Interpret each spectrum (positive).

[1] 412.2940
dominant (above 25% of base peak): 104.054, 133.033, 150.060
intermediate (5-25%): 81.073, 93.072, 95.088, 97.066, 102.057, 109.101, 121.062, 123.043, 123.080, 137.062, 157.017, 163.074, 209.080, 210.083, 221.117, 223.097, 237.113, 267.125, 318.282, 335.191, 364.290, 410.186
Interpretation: Small ions: 109.101 C8H13+, 102.057 C4H8NO2+, 97.066 C6H9O+. Observed at 464 s.

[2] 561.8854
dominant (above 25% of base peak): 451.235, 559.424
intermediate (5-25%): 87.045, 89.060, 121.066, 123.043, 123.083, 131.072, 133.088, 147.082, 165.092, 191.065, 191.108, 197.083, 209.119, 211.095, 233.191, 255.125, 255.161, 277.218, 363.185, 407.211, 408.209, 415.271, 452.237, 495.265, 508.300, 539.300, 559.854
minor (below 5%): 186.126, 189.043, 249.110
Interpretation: Small ions: 131.072 C6H11O3+, 121.066 C8H9O+, 89.060 C4H9O2+, 87.045 C4H7O2+. Observed at 470 s.

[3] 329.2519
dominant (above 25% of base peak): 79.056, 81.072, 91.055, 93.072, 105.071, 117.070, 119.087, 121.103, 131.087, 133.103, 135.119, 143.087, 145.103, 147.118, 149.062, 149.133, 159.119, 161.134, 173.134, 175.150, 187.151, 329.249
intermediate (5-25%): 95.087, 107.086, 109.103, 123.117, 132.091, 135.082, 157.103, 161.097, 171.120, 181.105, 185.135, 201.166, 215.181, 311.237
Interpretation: Small ions: 123.117 C9H15+, 121.103 C9H13+, 119.087 C9H11+, 109.103 C8H13+, 107.086 C8H11+, 105.071 C8H9+, 95.087 C7H11+, 93.072 C7H9+, 91.055 C7H7+. Observed at 471 s.

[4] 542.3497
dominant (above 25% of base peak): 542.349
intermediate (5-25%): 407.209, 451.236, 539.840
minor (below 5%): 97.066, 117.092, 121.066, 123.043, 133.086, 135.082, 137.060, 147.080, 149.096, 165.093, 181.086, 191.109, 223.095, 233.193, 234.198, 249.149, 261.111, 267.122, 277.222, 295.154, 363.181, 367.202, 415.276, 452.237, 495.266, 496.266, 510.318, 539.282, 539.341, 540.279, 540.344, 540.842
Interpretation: Small ions: 117.092 C6H13O2+, 97.066 C6H9O+. Observed at 471 s.

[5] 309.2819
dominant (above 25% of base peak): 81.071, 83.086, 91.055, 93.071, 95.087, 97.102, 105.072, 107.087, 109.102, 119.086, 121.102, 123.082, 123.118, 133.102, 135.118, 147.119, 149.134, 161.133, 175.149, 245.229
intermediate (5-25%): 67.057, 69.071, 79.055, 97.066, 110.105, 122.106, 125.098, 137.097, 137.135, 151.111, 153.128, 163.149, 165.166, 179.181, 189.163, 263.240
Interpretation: Small ions: 165.166 C12H21+, 149.134 C11H17+, 125.098 C8H13O+, 123.118 C9H15+, 123.082 C8H11O+, 109.102 C8H13+, 107.087 C8H11+, 105.072 C8H9+, 97.102 C7H13+, 95.087 C7H11+, 93.071 C7H9+, 91.055 C7H7+, 83.086 C6H11+, 81.071 C6H9+, 79.055 C6H7+, 69.071 C5H9+. Observed at 480 s.

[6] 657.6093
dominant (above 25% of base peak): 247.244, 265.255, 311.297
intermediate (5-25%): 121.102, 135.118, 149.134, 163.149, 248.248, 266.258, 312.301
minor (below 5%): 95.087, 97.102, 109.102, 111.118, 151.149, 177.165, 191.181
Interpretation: Small ions: 163.149 C12H19+, 149.134 C11H17+, 135.118 C10H15+, 121.102 C9H13+. Observed at 503 s.

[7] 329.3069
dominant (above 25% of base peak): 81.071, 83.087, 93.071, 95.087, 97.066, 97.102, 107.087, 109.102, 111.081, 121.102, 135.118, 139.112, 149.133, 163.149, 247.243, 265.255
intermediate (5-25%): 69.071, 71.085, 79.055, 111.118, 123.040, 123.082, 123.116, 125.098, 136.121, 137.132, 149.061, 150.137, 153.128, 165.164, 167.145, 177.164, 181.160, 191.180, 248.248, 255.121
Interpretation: Tentatively ethyl 9-hydroxyoctadecanoate, CCCCCCCCCC(O)CCCCCCCC(=O)OCC or a related isomer (C20H40O3, [M+H]+). (p = 0.51). Observed at 506 s.
Peaks:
69.071 C5H9+
71.085 C5H11+
79.055 C6H7+
81.071 C6H9+
83.087 C6H11+
93.071 C7H9+
95.087 C7H11+
97.066 C6H9O+
97.102 C7H13+
107.087 C8H11+
109.102 C8H13+
111.081 C7H11O+
111.118 C8H15+
121.102 C9H13+
123.082 C8H11O+
125.098 C8H13O+
135.118 C10H15+
139.112 C9H15O+
149.133 C11H17+
153.128 C10H17O+
163.149 C12H19+
165.164 C12H21+
167.145 C11H19O+
177.164 C13H21+
247.243 C18H31+ loss of C2H10O3
265.255 C18H33O+ loss of C2H8O2
Ranked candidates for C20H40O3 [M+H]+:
ethyl 18-hydroxyoctadecanoate, CCOC(=O)CCCCCCCCCCCCCCCCCO: 0.07
ethyl 12-hydroxyoctadecanoate, CCCCCCC(O)CCCCCCCCCCC(=O)OCC: 0.05
ethyl 10-hydroxyoctadecanoate, CCCCCCCCC(O)CCCCCCCCC(=O)OCC: 0.03
ethyl 9-hydroxyoctadecanoate, CCCCCCCCCC(O)CCCCCCCC(=O)OCC: 0.03
other: 0.82

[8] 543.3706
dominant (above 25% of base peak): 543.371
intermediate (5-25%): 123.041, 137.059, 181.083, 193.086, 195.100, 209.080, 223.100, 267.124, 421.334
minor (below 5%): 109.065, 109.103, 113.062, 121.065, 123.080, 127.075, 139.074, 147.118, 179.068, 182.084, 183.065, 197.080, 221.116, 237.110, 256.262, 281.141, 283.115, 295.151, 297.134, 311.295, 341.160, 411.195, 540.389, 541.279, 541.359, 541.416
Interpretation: Small ions: 147.118 C11H15+. Observed at 538 s.

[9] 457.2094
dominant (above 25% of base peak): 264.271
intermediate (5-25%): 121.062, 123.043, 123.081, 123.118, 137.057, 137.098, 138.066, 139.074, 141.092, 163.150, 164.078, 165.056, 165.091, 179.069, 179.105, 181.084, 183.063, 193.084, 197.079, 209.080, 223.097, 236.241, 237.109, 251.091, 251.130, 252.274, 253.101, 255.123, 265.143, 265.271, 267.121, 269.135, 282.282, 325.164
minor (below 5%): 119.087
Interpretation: Small ions: 163.150 C12H19+, 137.098 C9H13O+, 123.118 C9H15+. Observed at 546 s.

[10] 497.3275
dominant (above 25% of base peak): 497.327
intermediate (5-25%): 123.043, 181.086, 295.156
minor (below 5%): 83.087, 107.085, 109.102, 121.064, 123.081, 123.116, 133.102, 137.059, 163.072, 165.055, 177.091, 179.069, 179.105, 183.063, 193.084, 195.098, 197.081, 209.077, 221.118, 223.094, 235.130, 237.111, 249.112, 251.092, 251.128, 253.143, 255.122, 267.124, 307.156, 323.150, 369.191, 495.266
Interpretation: Small ions: 133.102 C10H13+, 109.102 C8H13+, 83.087 C6H11+. Observed at 572 s.

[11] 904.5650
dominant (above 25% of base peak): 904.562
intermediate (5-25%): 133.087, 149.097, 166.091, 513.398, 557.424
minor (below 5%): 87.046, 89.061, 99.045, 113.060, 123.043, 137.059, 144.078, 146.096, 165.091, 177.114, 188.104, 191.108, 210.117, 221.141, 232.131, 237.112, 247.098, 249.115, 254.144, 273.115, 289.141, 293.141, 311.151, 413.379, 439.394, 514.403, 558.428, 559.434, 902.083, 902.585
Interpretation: Small ions: 89.061 C4H9O2+, 87.046 C4H7O2+. Observed at 582 s.

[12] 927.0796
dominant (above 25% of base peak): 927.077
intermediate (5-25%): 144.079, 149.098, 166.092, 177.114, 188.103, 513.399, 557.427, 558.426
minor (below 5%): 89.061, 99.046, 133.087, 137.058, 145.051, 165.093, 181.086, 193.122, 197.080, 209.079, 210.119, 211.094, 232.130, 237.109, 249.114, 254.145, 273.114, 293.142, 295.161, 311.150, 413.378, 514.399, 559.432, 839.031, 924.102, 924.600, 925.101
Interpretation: Small ions: 149.098 C10H13O+, 99.046 C5H7O2+, 89.061 C4H9O2+. Observed at 582 s.

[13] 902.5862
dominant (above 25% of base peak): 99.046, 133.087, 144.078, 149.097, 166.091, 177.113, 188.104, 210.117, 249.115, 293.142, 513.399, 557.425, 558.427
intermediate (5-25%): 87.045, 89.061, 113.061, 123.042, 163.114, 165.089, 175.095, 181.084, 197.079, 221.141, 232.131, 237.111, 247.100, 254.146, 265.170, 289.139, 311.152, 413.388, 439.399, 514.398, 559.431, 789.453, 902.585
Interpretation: Small ions: 113.061 C6H9O2+, 99.046 C5H7O2+, 89.061 C4H9O2+, 87.045 C4H7O2+. Observed at 583 s.

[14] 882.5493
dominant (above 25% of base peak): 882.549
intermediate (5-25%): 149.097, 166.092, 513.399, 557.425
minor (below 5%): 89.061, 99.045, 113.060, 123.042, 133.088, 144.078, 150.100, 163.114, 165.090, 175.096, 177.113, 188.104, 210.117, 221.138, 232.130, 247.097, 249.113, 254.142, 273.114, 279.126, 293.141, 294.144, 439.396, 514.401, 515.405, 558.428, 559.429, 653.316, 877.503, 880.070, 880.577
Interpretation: Small ions: 163.114 C11H15O+, 133.088 C6H13O3+, 89.061 C4H9O2+. Observed at 584 s.

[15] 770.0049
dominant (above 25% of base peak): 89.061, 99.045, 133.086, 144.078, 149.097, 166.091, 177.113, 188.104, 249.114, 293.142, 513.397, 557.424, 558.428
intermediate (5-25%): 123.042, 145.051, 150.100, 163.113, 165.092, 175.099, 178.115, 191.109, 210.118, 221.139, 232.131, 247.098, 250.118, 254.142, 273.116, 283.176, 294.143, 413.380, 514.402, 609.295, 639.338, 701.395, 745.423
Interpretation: Small ions: 99.045 C5H7O2+, 89.061 C4H9O2+. Observed at 589 s.

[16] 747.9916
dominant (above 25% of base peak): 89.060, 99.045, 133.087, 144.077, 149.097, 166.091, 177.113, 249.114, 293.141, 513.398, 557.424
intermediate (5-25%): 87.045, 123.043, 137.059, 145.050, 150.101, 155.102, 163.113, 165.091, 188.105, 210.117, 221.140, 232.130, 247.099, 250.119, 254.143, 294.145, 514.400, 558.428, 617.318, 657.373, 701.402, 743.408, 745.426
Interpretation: Small ions: 89.060 C4H9O2+, 87.045 C4H7O2+. Observed at 590 s.

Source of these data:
Sample origin: Homo sapiens
MS platform: maXis
Method: C18 RP-UHPLC, positive mode, Bruker maXis
Clinical group: preterm infant
Material: infant stool
Dataset: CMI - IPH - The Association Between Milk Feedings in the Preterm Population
Keywords: human, preterm infant, breastmilk, fecal, IPH
